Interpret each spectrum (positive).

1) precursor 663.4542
523.474,100
495.268,48 <C30H40O4P+>
439.205,33 <C26H32O4P+>
607.393,31 <C38H56O4P+ loss of C4H8>
551.331,26 <C34H48O4P+>
327.079,23 <C18H16O4P+>
383.142,23 <C22H24O4P+>
57.070,15 <C4H9+>
663.456,14 <precursor>
71.086,12 <C5H11+>
95.086,12 <C7H11+>
81.070,9 <C6H9+>
522.462,9
109.102,7 <C8H13+>
85.102,6 <C6H13+>
83.086,6 <C6H11+>
69.070,5 <C5H9+>
67.055,4 <C5H7+>
123.117,4
97.102,4
254.249,3
521.459,3
313.274,2
239.238,2
285.244,1
137.133,1
55.055,1
211.207,1
Ion C42H64O4P+, likely [M+H]+ of C42H63O4P; structure open. Likely class: Organic phosphoric acids and derivatives. Retention time: 10.6 min. Energy setting: 35.
Structure candidates for C42H63O4P [M+H]+, most likely first: Tris(2,4-di-tert-butylphenyl)phosphate, CC(C)(C)c1ccc(OP(=O)(Oc2ccc(C(C)(C)C)cc2C(C)(C)C)Oc2ccc(C(C)(C)C)cc2C(C)(C)C)c(C(C)(C)C)c1, p=24% | tris(3,5-ditert-butylphenyl) phosphate, CC(C)(C)c1cc(OP(=O)(Oc2cc(C(C)(C)C)cc(C(C)(C)C)c2)Oc2cc(C(C)(C)C)cc(C(C)(C)C)c2)cc(C(C)(C)C)c1, p=7% | tris(3,4-ditert-butylphenyl) phosphate, CC(C)(C)c1ccc(OP(=O)(Oc2ccc(C(C)(C)C)c(C(C)(C)C)c2)Oc2ccc(C(C)(C)C)c(C(C)(C)C)c2)cc1C(C)(C)C, p=5% | tris(2,5-ditert-butylphenyl) phosphate, CC(C)(C)c1ccc(C(C)(C)C)c(OP(=O)(Oc2cc(C(C)(C)C)ccc2C(C)(C)C)Oc2cc(C(C)(C)C)ccc2C(C)(C)C)c1, p=3% | something else, p=61%

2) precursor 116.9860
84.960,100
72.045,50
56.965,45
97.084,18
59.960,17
Likely inorganic or metal-containing ion. This scan alone may not settle the call. Retention time: 10.5 min. Energy setting: 35.

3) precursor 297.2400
297.241,100 <precursor>
183.139,3
81.070,2 <C6H9+>
95.086,2 <C7H11+>
69.070,2 <C5H9+>
93.070,2 <C7H9+>
67.054,2 <C5H7+>
109.101,1 <C8H13+>
135.117,1 <C10H15+>
251.237,1
86.026,1
162.153,1
57.070,1 <C4H9+>
Ion C16H34NaO3+, likely [M+Na]+ of C16H34O3; structure open. Another ion of the same compound would help confirm this. Retention time: 10.6 min. Energy setting: 35.

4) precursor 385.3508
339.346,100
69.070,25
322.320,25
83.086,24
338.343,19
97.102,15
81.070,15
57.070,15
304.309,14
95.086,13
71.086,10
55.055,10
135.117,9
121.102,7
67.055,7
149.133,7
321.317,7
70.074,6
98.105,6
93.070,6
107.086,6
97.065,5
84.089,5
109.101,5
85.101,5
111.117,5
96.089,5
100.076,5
Composition C23H46NO3+; not identified further. The selected precursor is its M+1 isotope peak. Retention time: 10.6 min. Energy setting: 35.

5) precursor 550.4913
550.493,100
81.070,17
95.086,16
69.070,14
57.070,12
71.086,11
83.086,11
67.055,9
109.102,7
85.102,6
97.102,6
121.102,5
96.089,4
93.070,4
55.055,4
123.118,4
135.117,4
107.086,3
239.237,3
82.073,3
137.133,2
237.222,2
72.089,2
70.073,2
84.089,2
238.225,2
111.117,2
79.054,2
Tentative composition C35H65O4+. Retention time: 10.6 min. Energy setting: 35.

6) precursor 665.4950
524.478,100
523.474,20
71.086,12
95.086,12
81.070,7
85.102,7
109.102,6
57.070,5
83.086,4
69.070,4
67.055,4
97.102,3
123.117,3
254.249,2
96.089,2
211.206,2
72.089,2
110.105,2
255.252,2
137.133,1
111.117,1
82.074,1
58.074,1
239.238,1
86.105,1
Composition C35H71NO8P+; not identified further. The selected precursor is its M+1 isotope peak. Retention time: 10.6 min. Energy setting: 35.

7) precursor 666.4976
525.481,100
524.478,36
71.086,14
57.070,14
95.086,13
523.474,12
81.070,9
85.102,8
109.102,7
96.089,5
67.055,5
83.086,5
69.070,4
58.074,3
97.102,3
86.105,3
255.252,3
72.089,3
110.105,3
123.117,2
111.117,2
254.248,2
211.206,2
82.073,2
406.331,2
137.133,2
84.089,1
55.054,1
Tentative composition C35H71NO8P+. The selected precursor is its M+2 isotope peak. Retention time: 10.5 min. Energy setting: 35.

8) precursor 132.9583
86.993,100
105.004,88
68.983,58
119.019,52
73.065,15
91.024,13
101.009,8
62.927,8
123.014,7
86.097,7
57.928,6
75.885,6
No confident match or formula. The spectrum may be mixed. Retention time: 10.6 min. Energy setting: 35.

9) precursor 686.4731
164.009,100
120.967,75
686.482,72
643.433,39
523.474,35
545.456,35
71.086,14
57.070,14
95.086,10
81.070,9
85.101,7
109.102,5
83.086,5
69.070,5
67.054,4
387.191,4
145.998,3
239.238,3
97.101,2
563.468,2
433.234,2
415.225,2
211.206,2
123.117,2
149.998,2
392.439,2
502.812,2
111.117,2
Neutral losses: C2H8NO4P to 545.456. By mass alone: 109.102 C8H13+, 95.086 C7H11+, 85.101 C6H13+, 83.086 C6H11+, 81.070 C6H9+, 71.086 C5H11+, 57.070 C4H9+. Retention time: 10.6 min. Energy setting: 35.

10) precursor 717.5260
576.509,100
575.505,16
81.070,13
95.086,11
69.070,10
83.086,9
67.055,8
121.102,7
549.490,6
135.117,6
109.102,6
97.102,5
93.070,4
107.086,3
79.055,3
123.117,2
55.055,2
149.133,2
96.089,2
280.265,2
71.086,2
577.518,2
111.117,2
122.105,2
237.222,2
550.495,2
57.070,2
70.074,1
Composition C39H75NO8P+; not identified further. The selected precursor is its M+1 isotope peak. Retention time: 10.6 min. Energy setting: 35.

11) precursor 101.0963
59.050,100 <C3H7O+ loss of C3H6>
69.070,15 <C5H9+ loss of CH4O>
55.054,12 <C4H7+ loss of C2H6O>
101.096,8 <precursor>
Ion C6H13O+, likely [M+H]+ of C6H12O; structure open. Retention time: 10.6 min. Energy setting: 35.
Structure candidates for C6H12O [M+H]+, most likely first: Methyl isobutyl ketone, CC(=O)CC(C)C, p=30% | 1-methoxypent-1-ene, CCCC=COC, p=21% | 1-methoxy-3-methylbut-1-ene, COC=CC(C)C, p=7% | something else, p=42%

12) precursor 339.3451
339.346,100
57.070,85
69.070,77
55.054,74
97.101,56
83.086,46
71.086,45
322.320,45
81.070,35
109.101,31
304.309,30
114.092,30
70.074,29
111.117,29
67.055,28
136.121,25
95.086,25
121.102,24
Tentatively the lipid FA 22:1 amide (C22H43NO, [M+H]+). The selected precursor is its M+1 isotope peak. Retention time: 10.6 min. Energy setting: 35.

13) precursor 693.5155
552.500,100 <C34H66NO4+>
551.497,43
550.493,25
95.086,14 <C7H11+>
81.070,12 <C6H9+>
71.086,11 <C5H11+>
83.086,9 <C6H11+>
57.070,9 <C4H9+>
69.070,8 <C5H9+>
67.055,8 <C5H7+>
109.102,7 <C8H13+>
521.457,6 <C33H61O4+>
96.089,6
85.102,5 <C6H13+>
549.491,5 <C35H65O4+>
97.102,5 <C7H13+>
121.102,5 <C9H13+>
82.074,5
93.070,3
123.117,3
84.089,3
110.105,3
55.055,3
281.268,3
135.117,3
72.089,3
70.073,3
68.058,3
Tentative composition C36H74N2O8P+. Another ion of the same compound would help confirm this. Retention time: 10.6 min. Energy setting: 35.

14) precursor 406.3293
406.331,100 <precursor>
360.325,57 <C22H43NNaO+ loss of CH2O2>
225.043,1
297.086,1
333.962,1
396.746,1
284.328,1
145.054,1
354.994,1
50.000,1
381.016,1
56.050,1
Tentative composition C23H45NNaO3+. Retention time: 10.6 min. Energy setting: 35.

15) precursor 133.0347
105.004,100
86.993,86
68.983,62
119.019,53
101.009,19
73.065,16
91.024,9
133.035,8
Likely magnesium adduct ion: MgC3H9O4+. The spectrum may be mixed. Retention time: 10.6 min. Energy setting: 35.

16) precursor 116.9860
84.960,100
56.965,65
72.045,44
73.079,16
Likely inorganic or metal-containing ion. This scan alone may not settle the call. Retention time: 10.6 min. Energy setting: 35.

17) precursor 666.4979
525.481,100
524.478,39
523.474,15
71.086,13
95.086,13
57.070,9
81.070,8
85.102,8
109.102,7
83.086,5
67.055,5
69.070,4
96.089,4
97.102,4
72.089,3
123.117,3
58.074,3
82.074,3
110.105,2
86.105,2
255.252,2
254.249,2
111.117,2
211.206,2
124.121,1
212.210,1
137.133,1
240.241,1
Composition C35H71NO8P+; not identified further. The selected precursor is its M+2 isotope peak. Retention time: 10.6 min. Energy setting: 35.

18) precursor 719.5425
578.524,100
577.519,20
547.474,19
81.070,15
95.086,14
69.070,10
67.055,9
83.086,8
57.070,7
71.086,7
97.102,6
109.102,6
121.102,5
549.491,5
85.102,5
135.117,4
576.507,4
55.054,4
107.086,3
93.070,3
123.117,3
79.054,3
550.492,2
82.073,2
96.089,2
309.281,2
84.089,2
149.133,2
Composition C39H77NO8P+; not identified further. The selected precursor is its M+1 isotope peak. Retention time: 10.6 min. Energy setting: 35.

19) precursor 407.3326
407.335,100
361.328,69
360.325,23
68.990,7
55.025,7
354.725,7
Tentative composition C23H45NNaO3+. The selected precursor is its M+1 isotope peak. Retention time: 10.6 min. Energy setting: 35.

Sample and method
Sample origin: Vibrio cholerae
Acquired on: Thermo Fusion Orbitrap
Study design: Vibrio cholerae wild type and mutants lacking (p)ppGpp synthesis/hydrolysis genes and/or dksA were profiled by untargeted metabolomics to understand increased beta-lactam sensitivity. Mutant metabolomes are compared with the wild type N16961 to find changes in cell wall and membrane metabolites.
Strain: N16961 background
Material: bacterial cells
Method: rp pos
Sample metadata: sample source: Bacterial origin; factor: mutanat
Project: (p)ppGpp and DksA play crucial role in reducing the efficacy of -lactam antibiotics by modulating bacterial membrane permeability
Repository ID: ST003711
